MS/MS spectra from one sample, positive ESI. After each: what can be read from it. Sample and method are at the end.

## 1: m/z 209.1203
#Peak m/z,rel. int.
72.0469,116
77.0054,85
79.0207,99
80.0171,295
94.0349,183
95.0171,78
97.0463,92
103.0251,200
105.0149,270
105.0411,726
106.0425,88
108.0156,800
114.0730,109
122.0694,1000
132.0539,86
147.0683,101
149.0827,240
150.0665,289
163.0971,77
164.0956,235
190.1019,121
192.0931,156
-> Precursor loses NH3 to 192.0931. RT = 132 s

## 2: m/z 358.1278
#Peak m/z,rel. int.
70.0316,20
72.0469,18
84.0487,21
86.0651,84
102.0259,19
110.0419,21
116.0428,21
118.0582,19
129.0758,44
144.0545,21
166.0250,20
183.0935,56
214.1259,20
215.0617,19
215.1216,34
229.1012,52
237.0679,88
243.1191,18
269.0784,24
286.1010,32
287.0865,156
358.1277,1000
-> Not annotated. RT = 148 s

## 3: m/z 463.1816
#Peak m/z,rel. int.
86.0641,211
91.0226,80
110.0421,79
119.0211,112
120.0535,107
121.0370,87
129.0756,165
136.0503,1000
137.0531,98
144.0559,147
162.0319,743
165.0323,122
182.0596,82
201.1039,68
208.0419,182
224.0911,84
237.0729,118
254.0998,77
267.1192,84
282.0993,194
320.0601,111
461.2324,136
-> Unknown. RT = 161 s

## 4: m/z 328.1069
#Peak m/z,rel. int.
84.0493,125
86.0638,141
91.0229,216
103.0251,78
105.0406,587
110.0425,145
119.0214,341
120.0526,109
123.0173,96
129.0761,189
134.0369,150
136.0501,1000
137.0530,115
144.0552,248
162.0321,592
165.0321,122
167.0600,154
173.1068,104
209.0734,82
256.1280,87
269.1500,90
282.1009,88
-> By mass alone: 173.1068 C11H13N2+, 144.0552 C8H6N3+. RT = 162 s

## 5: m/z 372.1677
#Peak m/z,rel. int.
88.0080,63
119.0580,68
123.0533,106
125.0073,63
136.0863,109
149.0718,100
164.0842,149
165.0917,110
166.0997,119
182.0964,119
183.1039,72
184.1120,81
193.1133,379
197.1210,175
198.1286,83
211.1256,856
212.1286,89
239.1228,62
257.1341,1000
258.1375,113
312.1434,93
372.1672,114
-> Ion formula probably C18H22N5O4+. This scan alone may not settle the call. RT = 170 s

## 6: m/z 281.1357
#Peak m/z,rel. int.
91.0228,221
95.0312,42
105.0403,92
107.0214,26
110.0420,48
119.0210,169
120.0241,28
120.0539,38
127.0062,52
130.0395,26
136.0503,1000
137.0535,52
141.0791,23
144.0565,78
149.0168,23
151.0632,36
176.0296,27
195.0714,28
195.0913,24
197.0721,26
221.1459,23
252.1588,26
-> Ion formula probably C11H17N6O3+. RT = 171 s.
Peak formulas, by exact mass: 136.0503 = C6H6N3O+ | 144.0565 = C8H6N3+

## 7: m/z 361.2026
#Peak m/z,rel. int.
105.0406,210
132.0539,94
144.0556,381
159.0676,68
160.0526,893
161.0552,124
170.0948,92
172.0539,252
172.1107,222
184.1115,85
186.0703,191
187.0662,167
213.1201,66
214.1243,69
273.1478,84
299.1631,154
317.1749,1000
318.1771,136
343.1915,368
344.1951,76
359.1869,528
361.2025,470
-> Ion formula probably C21H29O5+. RT = 175 s.
Peak formulas, by exact mass: 160.0526 = C10H8O2+• | 273.1478 = C17H21O3+ | 299.1631 = C19H23O3+ | 317.1749 = C19H25O4+ | 343.1915 = C21H27O4+ | 361.2025 = C21H29O5+ (precursor)

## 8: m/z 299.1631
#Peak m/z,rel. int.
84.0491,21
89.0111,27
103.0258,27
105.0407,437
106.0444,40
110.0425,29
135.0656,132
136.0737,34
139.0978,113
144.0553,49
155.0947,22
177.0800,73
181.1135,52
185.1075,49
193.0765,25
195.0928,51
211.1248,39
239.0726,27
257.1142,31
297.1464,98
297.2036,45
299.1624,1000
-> By mass alone: 144.0553 C8H6N3+, 139.0978 C6H11N4+. RT = 176 s

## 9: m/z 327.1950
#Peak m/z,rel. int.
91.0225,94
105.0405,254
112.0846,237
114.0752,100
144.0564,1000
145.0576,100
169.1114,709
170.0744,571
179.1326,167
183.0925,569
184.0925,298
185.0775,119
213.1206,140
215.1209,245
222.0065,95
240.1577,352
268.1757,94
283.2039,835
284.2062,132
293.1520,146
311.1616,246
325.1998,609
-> Precursor loses CO2 to 283.2039. RT = 176 s

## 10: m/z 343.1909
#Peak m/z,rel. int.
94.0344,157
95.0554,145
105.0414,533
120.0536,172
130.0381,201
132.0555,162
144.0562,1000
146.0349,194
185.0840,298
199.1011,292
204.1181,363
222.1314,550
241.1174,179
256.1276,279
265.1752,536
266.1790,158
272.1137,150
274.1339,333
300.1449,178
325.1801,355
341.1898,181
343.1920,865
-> Precursor loses H2O to 325.1801. By mass alone: 132.0555 C7H6N3+. RT = 177 s

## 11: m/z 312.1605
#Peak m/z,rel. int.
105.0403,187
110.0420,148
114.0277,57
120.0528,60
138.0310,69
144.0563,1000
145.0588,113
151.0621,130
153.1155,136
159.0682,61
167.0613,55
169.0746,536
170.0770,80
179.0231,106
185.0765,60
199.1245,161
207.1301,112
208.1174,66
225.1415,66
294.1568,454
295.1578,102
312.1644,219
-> C19H22NO3+; most likely C19H21NO3 as [M+H]+. No structure assigned. RT = 179 s

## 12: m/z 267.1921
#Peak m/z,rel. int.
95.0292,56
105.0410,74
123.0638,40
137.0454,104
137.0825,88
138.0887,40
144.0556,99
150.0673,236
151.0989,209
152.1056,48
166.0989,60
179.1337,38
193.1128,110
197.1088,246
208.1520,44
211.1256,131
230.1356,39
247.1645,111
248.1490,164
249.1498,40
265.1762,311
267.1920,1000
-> Unassigned. RT = 181 s

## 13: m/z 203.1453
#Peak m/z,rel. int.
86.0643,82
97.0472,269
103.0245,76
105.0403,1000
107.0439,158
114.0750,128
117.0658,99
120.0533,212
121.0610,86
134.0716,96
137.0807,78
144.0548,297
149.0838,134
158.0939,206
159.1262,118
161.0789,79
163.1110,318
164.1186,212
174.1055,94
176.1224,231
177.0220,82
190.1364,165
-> No confident match or formula. RT = 182 s

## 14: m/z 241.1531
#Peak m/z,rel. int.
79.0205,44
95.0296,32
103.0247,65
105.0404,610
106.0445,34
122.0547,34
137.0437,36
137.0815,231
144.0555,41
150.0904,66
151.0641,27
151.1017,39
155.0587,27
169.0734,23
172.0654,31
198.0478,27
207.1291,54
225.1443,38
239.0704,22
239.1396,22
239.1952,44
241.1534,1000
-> Precursor loses C3H9NO2 to 150.0904. RT = 187 s

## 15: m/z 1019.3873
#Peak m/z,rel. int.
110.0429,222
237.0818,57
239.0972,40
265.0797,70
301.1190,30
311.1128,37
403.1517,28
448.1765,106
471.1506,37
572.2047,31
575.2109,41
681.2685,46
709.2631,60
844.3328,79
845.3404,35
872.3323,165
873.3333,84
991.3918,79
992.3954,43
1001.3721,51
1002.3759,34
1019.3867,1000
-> Precursor loses H2O to 1001.3721, CO to 991.3918. RT = 203 s

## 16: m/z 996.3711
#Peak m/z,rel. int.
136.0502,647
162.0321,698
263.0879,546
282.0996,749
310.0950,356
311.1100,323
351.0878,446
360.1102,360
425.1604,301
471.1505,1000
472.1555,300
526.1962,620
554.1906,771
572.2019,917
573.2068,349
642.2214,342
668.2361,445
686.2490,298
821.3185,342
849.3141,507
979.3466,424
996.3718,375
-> Not annotated. RT = 209 s

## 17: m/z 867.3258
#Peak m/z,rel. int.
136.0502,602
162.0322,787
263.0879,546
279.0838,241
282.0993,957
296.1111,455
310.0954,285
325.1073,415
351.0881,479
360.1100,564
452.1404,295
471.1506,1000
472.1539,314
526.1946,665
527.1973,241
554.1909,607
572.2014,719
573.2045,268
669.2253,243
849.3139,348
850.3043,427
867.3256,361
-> Precursor loses H2O to 849.3139. RT = 213 s

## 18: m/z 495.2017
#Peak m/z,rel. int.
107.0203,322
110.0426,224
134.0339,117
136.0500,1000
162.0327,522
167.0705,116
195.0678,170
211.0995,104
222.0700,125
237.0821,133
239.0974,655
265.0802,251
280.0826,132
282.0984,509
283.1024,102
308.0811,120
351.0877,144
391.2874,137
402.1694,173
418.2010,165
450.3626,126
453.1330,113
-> No confident match or formula. RT = 214 s

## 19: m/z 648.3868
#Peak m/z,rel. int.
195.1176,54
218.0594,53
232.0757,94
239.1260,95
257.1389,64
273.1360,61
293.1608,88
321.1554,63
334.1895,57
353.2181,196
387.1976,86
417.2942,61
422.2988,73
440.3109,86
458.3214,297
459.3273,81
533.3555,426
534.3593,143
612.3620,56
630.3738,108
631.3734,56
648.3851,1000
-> Precursor loses H2O to 630.3738, 2 H2O to 612.3620. RT = 226 s

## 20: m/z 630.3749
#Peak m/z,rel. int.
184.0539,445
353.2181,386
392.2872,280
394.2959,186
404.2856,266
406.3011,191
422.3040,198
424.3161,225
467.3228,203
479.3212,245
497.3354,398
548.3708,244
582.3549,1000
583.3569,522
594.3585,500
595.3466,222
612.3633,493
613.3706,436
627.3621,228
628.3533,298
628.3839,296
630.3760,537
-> Precursor loses H2O to 612.3633. RT = 235 s

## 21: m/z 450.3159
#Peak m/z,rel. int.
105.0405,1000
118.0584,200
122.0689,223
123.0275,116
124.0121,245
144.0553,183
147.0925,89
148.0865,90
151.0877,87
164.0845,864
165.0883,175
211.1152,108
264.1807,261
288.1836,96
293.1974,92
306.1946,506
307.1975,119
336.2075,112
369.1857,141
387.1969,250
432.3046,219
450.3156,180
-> Precursor loses H2O to 432.3046. By mass alone: 148.0865 C8H10N3+, 144.0553 C8H6N3+. RT = 236 s

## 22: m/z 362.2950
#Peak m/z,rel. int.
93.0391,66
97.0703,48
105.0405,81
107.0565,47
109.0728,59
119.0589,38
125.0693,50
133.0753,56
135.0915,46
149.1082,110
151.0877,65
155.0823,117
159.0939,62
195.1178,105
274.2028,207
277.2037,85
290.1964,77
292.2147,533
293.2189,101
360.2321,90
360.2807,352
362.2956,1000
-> By mass alone: 135.0915 C8H11N2+, 133.0753 C8H9N2+. RT = 255 s

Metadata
Organism: Clitocybula atrialba
MS platform: impact HD
Extract: methanol
Setting: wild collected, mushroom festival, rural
Material: mushroom fruiting body tissue
Study: Mount Pisgah Mushrooms 2019 Samples
Keywords: Mushrooms, Mount Pisgah
